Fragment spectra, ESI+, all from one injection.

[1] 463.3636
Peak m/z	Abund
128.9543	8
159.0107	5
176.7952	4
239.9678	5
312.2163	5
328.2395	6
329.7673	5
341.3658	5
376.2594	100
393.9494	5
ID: Candidate ion formulas, none certain: C26H47N4O3+ 0.18. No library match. Retention time: 7.1 min.

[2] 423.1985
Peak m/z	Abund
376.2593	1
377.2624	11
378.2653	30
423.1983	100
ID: Composition C20H32NaO8+; not identified further. Another ion of the same compound would help confirm this. Retention time: 7.1 min.

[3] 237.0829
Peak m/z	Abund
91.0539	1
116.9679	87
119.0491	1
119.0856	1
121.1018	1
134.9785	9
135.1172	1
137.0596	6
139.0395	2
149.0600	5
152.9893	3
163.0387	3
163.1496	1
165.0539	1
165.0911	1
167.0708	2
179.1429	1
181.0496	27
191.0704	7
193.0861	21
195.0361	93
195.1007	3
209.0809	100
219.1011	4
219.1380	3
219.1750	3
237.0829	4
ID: Reads as calcium adduct ion (CaC8H21O3S+). (p = 0.72). Retention time: 7.9 min.

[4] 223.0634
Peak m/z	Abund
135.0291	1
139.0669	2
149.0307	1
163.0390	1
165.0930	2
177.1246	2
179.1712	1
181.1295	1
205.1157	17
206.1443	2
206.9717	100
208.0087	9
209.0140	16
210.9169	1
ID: Likely siloxane background ion. This scan alone may not settle the call. (p = 0.93). Retention time: 8.1 min.

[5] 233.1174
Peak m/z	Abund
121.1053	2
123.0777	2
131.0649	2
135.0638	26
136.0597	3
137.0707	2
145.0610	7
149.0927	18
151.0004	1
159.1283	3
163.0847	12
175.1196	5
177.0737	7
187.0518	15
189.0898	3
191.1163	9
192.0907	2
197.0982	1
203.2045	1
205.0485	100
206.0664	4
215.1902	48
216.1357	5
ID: Composition C14H17O3+; not identified further. This scan alone may not settle the call. Some main peaks are unassigned, so the spectrum may be mixed. Retention time: 8.1 min.

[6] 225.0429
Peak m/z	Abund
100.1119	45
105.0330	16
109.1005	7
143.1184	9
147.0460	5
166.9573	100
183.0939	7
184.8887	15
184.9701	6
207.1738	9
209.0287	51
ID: No confident formula. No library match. Retention time: 8.2 min.

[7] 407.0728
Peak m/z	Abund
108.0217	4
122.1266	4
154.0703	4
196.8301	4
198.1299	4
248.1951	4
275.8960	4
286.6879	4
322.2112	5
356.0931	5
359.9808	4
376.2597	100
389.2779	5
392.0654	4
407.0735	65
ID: Best ion formula, uncertain: C20H16NaO8+. Another ion of the same compound would help confirm this. Some main peaks are unassigned, so the spectrum may be mixed. Retention time: 8.2 min.

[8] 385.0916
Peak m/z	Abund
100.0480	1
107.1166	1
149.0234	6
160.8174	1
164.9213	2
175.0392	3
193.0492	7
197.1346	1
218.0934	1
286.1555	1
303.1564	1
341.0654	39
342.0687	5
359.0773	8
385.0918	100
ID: Tentatively O=C1OCCOC(=O)c2ccc(cc2)C(=O)OCCOC(=O)c2ccc1cc2 (C20H16O8, [M+H]+). (p = 0.58). Retention time: 8.4 min.
Candidates for C20H16O8 [M+H]+, with the chance of each: O=C1OCCOC(=O)c2ccc(cc2)C(=O)OCCOC(=O)c2ccc1cc2: 0.58 | O=C1OCCOC(=O)c2cccc(c2)C(=O)OCCOC(=O)c2cccc1c2: 0.05 | none of these: 0.37
Annotated peaks: m/z 149.0234 C8H5O3+ | m/z 175.0392 C10H7O3+ | m/z 193.0492 C10H9O4+ | m/z 341.0654 C18H13O7+ (loss of C2H4O) | m/z 385.0918 C20H17O8+ precursor

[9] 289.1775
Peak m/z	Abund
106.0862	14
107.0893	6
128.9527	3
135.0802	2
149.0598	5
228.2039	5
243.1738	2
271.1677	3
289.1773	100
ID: Precursor loses H2O to 271.1677. By mass alone: 135.0802 C9H11O+, 106.0862 C4H12NO2+. No confident formula. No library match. Retention time: 8.8 min.

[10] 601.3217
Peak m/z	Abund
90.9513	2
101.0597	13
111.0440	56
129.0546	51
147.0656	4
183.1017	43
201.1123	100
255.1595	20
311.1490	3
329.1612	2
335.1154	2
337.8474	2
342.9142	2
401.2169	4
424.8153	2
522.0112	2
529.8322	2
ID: Likely (AA-BD)3 cyclic, O=C1CCCCC(=O)OCCCCOC(=O)CCCCC(=O)OCCCCOC(=O)CCCCC(=O)OCCCCO1 (C30H48O12, [M+H]+). Likely class: Carboxylic acids and derivatives. (p = 0.81). Retention time: 8.9 min.
Candidates for C30H48O12 [M+H]+, with the chance of each: (AA-BD)3 cyclic, O=C1CCCCC(=O)OCCCCOC(=O)CCCCC(=O)OCCCCOC(=O)CCCCC(=O)OCCCCO1: 0.81 | none of these: 0.19
Annotated peaks: m/z 101.0597 C5H9O2+ | m/z 111.0440 C6H7O2+ | m/z 129.0546 C6H9O3+ | m/z 147.0656 C6H11O4+ | m/z 183.1017 C10H15O3+ | m/z 201.1123 C10H17O4+ | m/z 255.1595 C14H23O4+ | m/z 401.2169 C20H33O8+

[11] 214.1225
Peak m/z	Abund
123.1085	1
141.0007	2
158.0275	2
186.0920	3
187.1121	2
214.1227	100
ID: Best ion formula, uncertain: C14H16NO+. Retention time: 9.2 min.

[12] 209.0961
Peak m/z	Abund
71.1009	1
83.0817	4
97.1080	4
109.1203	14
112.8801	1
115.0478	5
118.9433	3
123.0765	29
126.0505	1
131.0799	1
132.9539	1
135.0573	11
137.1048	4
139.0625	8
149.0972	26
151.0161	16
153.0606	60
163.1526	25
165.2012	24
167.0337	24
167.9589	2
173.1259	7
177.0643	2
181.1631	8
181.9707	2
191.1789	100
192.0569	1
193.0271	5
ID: Best ion formula, uncertain: C15H13O+. This scan alone may not settle the call. Some main peaks are unassigned, so the spectrum may be mixed. Retention time: 9.4 min.

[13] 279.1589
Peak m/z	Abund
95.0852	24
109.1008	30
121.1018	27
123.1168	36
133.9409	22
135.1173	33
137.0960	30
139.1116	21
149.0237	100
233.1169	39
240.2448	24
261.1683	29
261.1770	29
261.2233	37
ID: Ion C16H23O4+, likely [M+H]+ of C16H22O4; structure open. Likely class: Benzene and substituted derivatives. (p = 0.82). Retention time: 9.4 min.
Candidates for C16H22O4 [M+H]+, with the chance of each: Dibutyl phthalate, CCCCOC(=O)c1ccccc1C(=O)OCCCC: 0.09 | Octyl hydrogen phthalate, CCCCCCCCOC(=O)c1ccccc1C(=O)O: 0.04 | Diisobutyl phthalate, CC(C)COC(=O)c1ccccc1C(=O)OCC(C)C: 0.04 | none of these: 0.83
Annotated peaks: m/z 95.0852 C7H11+ | m/z 109.1008 C8H13+ | m/z 121.1018 C9H13+ | m/z 123.1168 C9H15+ | m/z 135.1173 C10H15+ | m/z 137.0960 C9H13O+ | m/z 139.1116 C9H15O+ | m/z 149.0237 C8H5O3+ | m/z 233.1169 C14H17O3+ (loss of C2H6O)

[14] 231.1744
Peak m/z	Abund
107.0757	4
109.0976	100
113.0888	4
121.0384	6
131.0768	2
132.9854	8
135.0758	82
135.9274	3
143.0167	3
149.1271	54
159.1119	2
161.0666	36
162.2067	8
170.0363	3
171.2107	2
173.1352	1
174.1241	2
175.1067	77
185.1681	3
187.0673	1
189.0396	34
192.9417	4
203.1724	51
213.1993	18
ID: Composition C16H23O+; not identified further. This scan alone may not settle the call. Some main peaks are unassigned, so the spectrum may be mixed. Retention time: 9.5 min.

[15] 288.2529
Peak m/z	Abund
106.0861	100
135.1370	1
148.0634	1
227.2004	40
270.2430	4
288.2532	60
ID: [M+H]+ of C16H33NO3; probably Lauryl diethanolamide, CCCCCCCCCCCC(=O)N(CCO)CCO or a near isomer. Likely class: Fatty Acyls. (p = 0.83). Retention time: 9.7 min.
Candidates for C16H33NO3 [M+H]+, with the chance of each: Lauryl diethanolamide, CCCCCCCCCCCC(=O)N(CCO)CCO: 0.45 | none of these: 0.55
Annotated peaks: m/z 106.0861 C4H12NO2+ | m/z 227.2004 C14H27O2+ (loss of C2H7NO) | m/z 270.2430 C16H32NO2+ (loss of H2O) | m/z 288.2532 C16H34NO3+ precursor

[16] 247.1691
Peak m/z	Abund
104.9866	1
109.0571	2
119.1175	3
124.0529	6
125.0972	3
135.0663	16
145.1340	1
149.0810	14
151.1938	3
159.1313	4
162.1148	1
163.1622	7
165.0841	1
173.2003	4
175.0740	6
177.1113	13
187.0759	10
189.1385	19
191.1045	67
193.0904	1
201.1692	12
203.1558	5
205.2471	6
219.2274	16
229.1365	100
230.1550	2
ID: Composition C16H23O2+; not identified further. This scan alone may not settle the call. Some main peaks are unassigned, so the spectrum may be mixed. Retention time: 9.8 min.

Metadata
Species: Homo sapiens
Mass spectrometer: LTQ Orbitrap Velos
Preparation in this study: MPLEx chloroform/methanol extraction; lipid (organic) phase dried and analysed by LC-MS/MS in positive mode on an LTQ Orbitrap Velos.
This injection: time: 0 hours; treatment: MERS-CoV delta35 mutant infection; material: Calu-3 2B4 cells; method: lipidomics, positive mode
Data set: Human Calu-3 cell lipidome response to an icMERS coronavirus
